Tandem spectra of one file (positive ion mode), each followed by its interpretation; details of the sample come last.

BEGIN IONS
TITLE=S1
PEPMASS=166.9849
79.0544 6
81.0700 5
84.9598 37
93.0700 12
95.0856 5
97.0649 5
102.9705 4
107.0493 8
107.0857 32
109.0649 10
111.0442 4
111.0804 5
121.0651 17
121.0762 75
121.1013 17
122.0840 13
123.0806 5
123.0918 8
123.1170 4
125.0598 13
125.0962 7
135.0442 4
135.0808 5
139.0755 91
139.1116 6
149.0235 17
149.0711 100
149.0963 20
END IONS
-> No annotation. RT = 10.9 min

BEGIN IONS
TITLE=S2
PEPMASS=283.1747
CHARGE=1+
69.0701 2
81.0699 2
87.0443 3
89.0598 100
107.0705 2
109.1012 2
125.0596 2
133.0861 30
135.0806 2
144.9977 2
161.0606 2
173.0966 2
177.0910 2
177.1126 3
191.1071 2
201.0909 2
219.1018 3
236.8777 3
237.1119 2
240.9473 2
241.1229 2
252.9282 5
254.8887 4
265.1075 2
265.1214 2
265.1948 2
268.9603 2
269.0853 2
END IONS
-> Likely Hexaethylene glycol, OCCOCCOCCOCCOCCOCCO (C12H26O7, [M+H]+). Class: Organooxygen compounds. Confidence 0.80. RT = 10.7 min.
Assigned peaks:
89.0598 C4H9O2+ from *CCOCCO
133.0861 C6H13O3+ from *CCOCCOCCO
Candidates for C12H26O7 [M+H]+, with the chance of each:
Hexaethylene glycol, OCCOCCOCCOCCOCCOCCO, p=0.80
something else, p=0.20

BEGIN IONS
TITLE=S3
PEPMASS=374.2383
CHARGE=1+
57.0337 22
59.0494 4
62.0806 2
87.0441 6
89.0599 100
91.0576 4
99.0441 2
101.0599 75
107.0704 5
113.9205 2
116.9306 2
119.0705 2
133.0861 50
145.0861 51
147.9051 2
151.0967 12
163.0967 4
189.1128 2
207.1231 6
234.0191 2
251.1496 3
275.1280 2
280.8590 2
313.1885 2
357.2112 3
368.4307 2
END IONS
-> Tentatively 1,3-bis[2-[2-(2-hydroxyethoxy)ethoxy]ethoxy]propan-2-ol, OCCOCCOCCOCC(O)COCCOCCOCCO or a related isomer (C15H32O9, [M+NH4]+). Confidence 0.51. RT = 10.7 min.
Assigned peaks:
57.0337 C3H5O+
59.0494 C3H7O+
87.0441 C4H7O2+
89.0599 C4H9O2+
101.0599 C5H9O2+
107.0704 C4H11O3+
133.0861 C6H13O3+
145.0861 C7H13O3+
151.0967 C6H15O4+
Candidates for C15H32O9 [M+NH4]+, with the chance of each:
1,3-bis[2-[2-(2-hydroxyethoxy)ethoxy]ethoxy]propan-2-ol, OCCOCCOCCOCC(O)COCCOCCOCCO, p=0.32
OCCOCCOCC(COCCOCCO)OCCOCCO, p=0.07
OCCOCCOCCOCCOCCOCCOCC(O)CO, p=0.04
something else, p=0.57

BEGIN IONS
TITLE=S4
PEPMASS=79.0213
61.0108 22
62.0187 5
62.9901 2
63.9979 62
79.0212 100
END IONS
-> [M+H]+ of C2H6OS: Dimethyl sulfoxide, C[S+](C)[O-]. Confidence 0.90. RT = 10.8 min.
Assigned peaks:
61.0108 C2H5S+ loss of H2O
79.0212 C2H7OS+ (precursor)
Candidates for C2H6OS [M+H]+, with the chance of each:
Dimethyl sulfoxide, C[S+](C)[O-], p=0.90
something else, p=0.10

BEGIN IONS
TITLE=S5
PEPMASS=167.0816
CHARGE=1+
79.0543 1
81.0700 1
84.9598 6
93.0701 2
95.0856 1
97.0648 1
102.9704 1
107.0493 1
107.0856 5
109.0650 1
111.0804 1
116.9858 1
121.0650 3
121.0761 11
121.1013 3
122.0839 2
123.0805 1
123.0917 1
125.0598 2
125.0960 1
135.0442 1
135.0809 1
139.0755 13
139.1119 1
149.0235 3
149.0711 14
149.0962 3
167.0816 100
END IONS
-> C8H11N2O2+; most likely C8H10N2O2 as [M+H]+. No structure assigned. RT = 10.9 min

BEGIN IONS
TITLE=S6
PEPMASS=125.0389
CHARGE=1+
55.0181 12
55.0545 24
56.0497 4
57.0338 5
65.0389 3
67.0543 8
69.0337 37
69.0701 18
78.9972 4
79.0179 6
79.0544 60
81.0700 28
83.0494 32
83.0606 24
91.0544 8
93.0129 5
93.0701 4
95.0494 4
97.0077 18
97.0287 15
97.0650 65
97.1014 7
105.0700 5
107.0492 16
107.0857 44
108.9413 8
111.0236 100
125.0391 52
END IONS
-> Mass differences fit C2H4 to 97.0077. RT = 10.8 min

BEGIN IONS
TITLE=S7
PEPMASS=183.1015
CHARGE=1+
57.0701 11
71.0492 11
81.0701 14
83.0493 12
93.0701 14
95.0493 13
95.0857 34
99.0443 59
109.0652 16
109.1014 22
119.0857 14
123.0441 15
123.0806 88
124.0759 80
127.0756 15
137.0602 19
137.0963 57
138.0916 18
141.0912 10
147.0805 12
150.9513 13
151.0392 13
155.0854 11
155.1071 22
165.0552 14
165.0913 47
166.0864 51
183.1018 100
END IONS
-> C10H15O3+; most likely C10H14O3 as [M+H]+. No structure assigned. Confidence 0.75. RT = 10.9 min.
Assigned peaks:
57.0701 C4H9+
71.0492 C4H7O+
81.0701 C6H9+
83.0493 C5H7O+
93.0701 C7H9+ loss of C3H6O3
95.0493 C6H7O+ loss of C4H8O2
95.0857 C7H11+ loss of C3H4O3
99.0443 C5H7O2+ loss of C5H8O
109.0652 C7H9O+ loss of C3H6O2
109.1014 C8H13+ loss of C2H2O3
119.0857 C9H11+ loss of CH2O2 + H2O
123.0441 C7H7O2+ loss of C3H8O
123.0806 C8H11O+ loss of C2H4O2
127.0756 C7H11O2+ loss of C3H4O
137.0602 C8H9O2+ loss of C2H6O
137.0963 C9H13O+ loss of CH2O2
141.0912 C8H13O2+ loss of C2H2O
147.0805 C10H11O+ loss of 2 H2O
155.1071 C9H15O2+ loss of CO
165.0913 C10H13O2+ loss of H2O
183.1018 C10H15O3+ (precursor)

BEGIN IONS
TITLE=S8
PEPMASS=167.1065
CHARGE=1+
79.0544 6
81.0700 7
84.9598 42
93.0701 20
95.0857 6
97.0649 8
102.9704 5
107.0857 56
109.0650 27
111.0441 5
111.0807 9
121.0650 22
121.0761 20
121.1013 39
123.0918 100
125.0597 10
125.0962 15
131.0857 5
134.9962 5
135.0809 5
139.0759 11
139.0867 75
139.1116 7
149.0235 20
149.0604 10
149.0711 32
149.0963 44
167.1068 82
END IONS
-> The ion is C10H15O2+. RT = 10.7 min

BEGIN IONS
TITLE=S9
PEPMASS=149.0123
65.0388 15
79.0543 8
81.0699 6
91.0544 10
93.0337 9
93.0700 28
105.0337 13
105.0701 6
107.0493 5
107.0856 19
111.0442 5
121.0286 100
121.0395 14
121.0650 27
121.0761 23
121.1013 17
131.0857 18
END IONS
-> Not annotated. RT = 10.8 min

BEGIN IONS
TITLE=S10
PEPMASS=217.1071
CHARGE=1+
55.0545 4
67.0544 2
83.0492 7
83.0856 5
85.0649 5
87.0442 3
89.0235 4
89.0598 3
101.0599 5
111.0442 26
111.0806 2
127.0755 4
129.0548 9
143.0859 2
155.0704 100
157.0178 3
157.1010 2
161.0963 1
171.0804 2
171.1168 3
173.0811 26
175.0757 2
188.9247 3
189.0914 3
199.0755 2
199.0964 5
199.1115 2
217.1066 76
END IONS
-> Tentatively Lactone G (AA-DEG), O=C1CCCCC(=O)OCCOCCO1 or a related isomer (C10H16O5, [M+H]+). Confidence 0.61. RT = 10.8 min.
Assigned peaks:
83.0492 C5H7O+
83.0856 C6H11+
85.0649 C5H9O+
101.0599 C5H9O2+
111.0442 C6H7O2+
129.0548 C6H9O3+ loss of C4H8O2
155.0704 C8H11O3+ loss of C2H6O2
173.0811 C8H13O4+ loss of C2H4O
199.0964 C10H15O4+ loss of H2O
217.1066 C10H17O5+ (precursor)
Candidates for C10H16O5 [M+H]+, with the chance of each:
Lactone G (AA-DEG), O=C1CCCCC(=O)OCCOCCO1, p=0.46
something else, p=0.54

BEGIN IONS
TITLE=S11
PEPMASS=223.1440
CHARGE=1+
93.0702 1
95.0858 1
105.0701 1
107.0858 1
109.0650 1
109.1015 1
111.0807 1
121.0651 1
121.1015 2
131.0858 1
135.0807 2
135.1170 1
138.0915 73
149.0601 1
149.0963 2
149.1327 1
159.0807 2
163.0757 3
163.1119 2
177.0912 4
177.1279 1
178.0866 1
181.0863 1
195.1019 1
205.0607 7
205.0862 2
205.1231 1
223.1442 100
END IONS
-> Ion formula probably C12H19N2O2+. Confidence 0.81. RT = 10.7 min.
Assigned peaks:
138.0915 C8H12NO+ loss of C4H7NO
177.0912 C11H13O2+ loss of CH6N2
223.1442 C12H19N2O2+ (precursor)

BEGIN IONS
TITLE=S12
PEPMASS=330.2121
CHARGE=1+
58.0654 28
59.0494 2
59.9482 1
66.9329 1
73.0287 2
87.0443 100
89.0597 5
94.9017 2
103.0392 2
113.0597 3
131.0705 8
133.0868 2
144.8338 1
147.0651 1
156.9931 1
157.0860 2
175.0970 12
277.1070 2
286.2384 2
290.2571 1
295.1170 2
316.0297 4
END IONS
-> Low-mass fragments fit 89.0597 C4H9O2+, 87.0443 C4H7O2+, 58.0654 C3H8N+. RT = 10.7 min

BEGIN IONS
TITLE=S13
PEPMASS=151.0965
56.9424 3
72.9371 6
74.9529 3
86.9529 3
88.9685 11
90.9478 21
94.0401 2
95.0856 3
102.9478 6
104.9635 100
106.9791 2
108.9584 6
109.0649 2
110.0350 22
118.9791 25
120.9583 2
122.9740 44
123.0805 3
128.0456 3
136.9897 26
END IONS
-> C6H15O4+; most likely C6H14O4 as [M+H]+. No structure assigned. RT = 10.8 min

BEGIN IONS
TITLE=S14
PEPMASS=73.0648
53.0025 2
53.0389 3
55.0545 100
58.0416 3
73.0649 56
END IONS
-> C4H9O+; most likely C4H8O as [M+H]+. No structure assigned. Confidence 0.95. RT = 10.8 min.
Assigned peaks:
55.0545 C4H7+ loss of H2O
73.0649 C4H9O+ (precursor)
Candidates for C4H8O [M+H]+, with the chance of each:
Butanone, CCC(C)=O, p=0.47
2-methylpropanal, CC(C)C=O, p=0.11
something else, p=0.42

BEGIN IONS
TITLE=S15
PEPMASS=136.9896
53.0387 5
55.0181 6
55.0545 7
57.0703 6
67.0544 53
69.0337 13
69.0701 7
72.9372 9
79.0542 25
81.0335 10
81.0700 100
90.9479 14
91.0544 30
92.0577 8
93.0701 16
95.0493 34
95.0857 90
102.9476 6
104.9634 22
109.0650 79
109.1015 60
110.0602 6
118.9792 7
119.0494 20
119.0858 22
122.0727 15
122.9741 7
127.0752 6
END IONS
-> Mass differences fit CH4O to 104.9634, C2H6O to 90.9479. Low-mass fragments fit 55.0181 C3H3O+. RT = 10.8 min

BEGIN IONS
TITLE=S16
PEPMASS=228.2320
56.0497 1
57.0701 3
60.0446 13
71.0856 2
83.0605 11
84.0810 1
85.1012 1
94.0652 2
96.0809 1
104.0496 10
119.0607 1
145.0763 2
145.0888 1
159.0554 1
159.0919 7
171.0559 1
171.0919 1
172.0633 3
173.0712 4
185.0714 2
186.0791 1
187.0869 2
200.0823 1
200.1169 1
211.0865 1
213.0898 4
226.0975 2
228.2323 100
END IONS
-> Tentatively N-dodecylacetamide, CCCCCCCCCCCCNC(C)=O or a related isomer (C14H29NO, [M+H]+). RT = 10.9 min

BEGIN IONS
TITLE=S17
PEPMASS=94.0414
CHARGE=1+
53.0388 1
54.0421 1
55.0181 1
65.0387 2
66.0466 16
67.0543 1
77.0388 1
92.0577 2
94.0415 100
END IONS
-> Mass differences fit CO to 66.0466. Low-mass fragments fit 77.0388 C6H5+, 65.0387 C5H5+, 53.0388 C4H5+. RT = 10.9 min

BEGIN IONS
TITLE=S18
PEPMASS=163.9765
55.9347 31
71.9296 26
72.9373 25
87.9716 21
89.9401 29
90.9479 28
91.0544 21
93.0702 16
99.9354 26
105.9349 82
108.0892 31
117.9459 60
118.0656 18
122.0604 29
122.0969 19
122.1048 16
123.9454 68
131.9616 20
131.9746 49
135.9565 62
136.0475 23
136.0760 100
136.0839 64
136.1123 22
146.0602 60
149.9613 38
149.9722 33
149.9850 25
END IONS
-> Reads as inorganic or metal-containing ion. Confidence 0.80. RT = 10.9 min

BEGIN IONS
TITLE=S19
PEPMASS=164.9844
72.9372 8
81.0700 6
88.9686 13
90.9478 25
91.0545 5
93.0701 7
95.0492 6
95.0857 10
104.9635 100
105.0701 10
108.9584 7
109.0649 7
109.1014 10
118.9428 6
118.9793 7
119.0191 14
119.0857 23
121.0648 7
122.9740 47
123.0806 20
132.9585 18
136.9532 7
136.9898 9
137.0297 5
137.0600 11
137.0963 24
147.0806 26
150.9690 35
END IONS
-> Likely iron adduct ion: FeC3H9O4+. Confidence 0.97. RT = 10.9 min

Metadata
Mass spectrometer: Q Exactive HF
Material: river surface water
Method: LC-HRMS Q Exactive HF, positive mode
Extract: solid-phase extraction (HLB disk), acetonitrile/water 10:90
Setting: river, Luxembourg monitoring
Title: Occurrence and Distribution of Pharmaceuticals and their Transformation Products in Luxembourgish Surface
